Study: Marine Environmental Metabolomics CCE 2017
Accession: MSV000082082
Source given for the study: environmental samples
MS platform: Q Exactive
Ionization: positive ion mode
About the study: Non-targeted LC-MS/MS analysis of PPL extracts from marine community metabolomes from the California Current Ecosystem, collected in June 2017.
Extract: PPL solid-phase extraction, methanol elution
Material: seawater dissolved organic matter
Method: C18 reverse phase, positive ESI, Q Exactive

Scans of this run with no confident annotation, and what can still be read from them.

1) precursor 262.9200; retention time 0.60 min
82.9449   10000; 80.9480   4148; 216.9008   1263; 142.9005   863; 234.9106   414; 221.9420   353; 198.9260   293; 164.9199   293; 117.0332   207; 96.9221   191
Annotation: Reads as inorganic or metal-containing ion.

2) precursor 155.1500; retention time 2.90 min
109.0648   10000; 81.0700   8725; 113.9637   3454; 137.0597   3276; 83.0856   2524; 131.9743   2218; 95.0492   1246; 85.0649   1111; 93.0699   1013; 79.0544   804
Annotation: No confident formula. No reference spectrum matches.

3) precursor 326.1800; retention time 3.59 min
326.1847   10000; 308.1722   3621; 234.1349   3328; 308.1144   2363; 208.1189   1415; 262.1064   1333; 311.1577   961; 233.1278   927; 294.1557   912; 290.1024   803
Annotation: No confident formula. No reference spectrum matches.

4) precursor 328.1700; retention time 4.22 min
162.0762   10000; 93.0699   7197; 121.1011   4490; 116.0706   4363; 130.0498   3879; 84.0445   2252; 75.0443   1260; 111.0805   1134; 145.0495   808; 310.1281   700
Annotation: By mass alone: 162.0762 C6H12NO4+, 130.0498 C5H8NO3+, 121.1011 C9H13+, 116.0706 C5H10NO2+, 111.0805 C7H11O+, 93.0699 C7H9+, 84.0445 C4H6NO+, 75.0443 C3H7O2+. No confident formula. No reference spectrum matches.

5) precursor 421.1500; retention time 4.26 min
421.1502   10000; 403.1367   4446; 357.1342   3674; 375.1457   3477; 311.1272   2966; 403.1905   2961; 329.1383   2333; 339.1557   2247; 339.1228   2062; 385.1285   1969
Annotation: The ion is C21H25O9+.
Peak assignments: 421.1502: C21H25O9+ (precursor); 385.1285: C21H21O7+ (2 H2O lost); 357.1342: C20H21O6+ (CH2O2 + H2O lost); 339.1228: C20H19O5+ (CH6O4 lost); 329.1383: C19H21O5+ (C2H4O4 lost); 311.1272: C19H19O4+ (C2H6O5 lost)

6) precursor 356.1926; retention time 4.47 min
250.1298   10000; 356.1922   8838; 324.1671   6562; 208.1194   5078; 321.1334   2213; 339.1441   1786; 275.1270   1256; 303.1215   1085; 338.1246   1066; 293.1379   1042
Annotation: Losses from the precursor: CH4O to 324.1671. No confident formula. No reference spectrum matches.

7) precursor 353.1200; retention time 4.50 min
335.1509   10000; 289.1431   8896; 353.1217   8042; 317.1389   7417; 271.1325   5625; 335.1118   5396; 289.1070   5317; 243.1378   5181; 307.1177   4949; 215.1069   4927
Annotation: Probably not a sample metabolite as such: calcium adduct ion, CaC15H25N2O3S+.

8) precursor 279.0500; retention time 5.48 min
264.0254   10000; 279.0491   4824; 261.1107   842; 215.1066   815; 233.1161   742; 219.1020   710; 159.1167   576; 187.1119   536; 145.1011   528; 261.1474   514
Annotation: No confident formula. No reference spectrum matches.

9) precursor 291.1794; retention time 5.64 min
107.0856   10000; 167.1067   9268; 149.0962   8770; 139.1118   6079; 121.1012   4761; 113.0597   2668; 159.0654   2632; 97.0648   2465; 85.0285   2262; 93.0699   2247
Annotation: Ion C14H27O6+, likely [M+H]+ of C14H26O6; structure open.
Peak assignments: 159.0654: C7H11O4+ (C7H16O2 lost); 149.0962: C10H13O+ (C4H14O5 lost); 139.1118: C9H15O+ (C5H12O5 lost); 121.1012: C9H13+ (C5H14O6 lost); 113.0597: C6H9O2+ (C8H18O4 lost); 107.0856: C8H11+ (C6H16O6 lost); 97.0648: C6H9O+ (C8H18O5 lost); 93.0699: C7H9+ (C7H18O6 lost); 85.0285: C4H5O2+

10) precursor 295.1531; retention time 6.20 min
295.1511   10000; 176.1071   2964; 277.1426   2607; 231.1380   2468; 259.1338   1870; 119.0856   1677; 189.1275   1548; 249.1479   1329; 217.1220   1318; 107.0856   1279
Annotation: Losses from the precursor: H2O to 277.1426, CH2O2 to 249.1479, CH2O2 + H2O to 231.1380. By mass alone: 119.0856 C9H11+, 107.0856 C8H11+. No confident formula. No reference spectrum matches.

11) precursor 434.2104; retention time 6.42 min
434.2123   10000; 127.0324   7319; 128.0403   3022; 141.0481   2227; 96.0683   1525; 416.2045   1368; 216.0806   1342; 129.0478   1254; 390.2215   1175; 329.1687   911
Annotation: Losses from the precursor: CO2 to 390.2215. Tentative formulas, best first: C22H32N3O4S+ (score 0.62, explains 87%). Top candidate: [M+H]+ of C22H31N3O4S. If C22H32N3O4S+: peaks explained: 390.2215 C21H32N3O2S+, 329.1687 C19H25N2OS+, 141.0481 C6H9N2S+, 129.0478 C5H9N2S+, 127.0324 C5H7N2S+. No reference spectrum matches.

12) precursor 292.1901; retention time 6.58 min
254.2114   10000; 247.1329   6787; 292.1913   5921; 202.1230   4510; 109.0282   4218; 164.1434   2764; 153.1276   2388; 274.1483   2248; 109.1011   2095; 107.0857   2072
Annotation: Ion C17H26NO3+, likely [M+H]+ of C17H25NO3; structure open. A better scan would help confirm this.
Peak assignments: 292.1913: C17H26NO3+ (precursor); 247.1329: C15H19O3+ (C2H7N lost); 202.1230: C13H16NO+ (C4H10O2 lost); 164.1434: C11H18N+ (C6H8O3 lost); 153.1276: C10H17O+ (C7H9NO2 lost); 109.1011: C8H13+ (C9H13NO3 lost); 109.0282: C6H5O2+ (C11H21NO lost); 107.0857: C8H11+ (C9H15NO3 lost)

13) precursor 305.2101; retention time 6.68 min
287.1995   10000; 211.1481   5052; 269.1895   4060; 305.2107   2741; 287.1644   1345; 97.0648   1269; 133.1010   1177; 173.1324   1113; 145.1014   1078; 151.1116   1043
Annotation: Ion C19H29O3+, likely [M+H]+ of C19H28O3; structure open.
Peak assignments: 305.2107: C19H29O3+ (precursor); 269.1895: C19H25O+ (2 H2O lost); 211.1481: C16H19+ (C3H10O3 lost); 173.1324: C13H17+ (C6H12O3 lost); 151.1116: C10H15O+ (C9H14O2 lost); 97.0648: C6H9O+
Ranked candidates for C19H28O3 [M+H]+: 6beta-hydroxytestosterone, CC12CCC(=O)C=C1C(O)CC1C2CCC2(C)C(O)CCC12 (0.07); 14 alpha-hydroxytestosterone, CC12CCC(=O)C=C1CCC1C2CCC2(C)C(O)CCC12O (0.04); something else (0.89)

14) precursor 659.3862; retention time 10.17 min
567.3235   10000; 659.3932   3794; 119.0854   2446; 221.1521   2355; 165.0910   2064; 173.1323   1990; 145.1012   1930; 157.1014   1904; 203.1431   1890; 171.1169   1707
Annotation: By mass alone: 173.1323 C13H17+, 171.1169 C13H15+, 165.0910 C10H13O2+, 157.1014 C12H13+, 119.0854 C9H11+. No confident formula. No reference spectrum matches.

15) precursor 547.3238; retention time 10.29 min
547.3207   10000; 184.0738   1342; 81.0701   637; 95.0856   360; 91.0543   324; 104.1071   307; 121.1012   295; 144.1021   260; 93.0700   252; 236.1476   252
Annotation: By mass alone: 144.1021 C7H14NO2+, 121.1012 C9H13+, 104.1071 C5H14NO+, 95.0856 C7H11+, 93.0700 C7H9+, 91.0543 C7H7+, 81.0701 C6H9+. No confident formula. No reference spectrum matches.
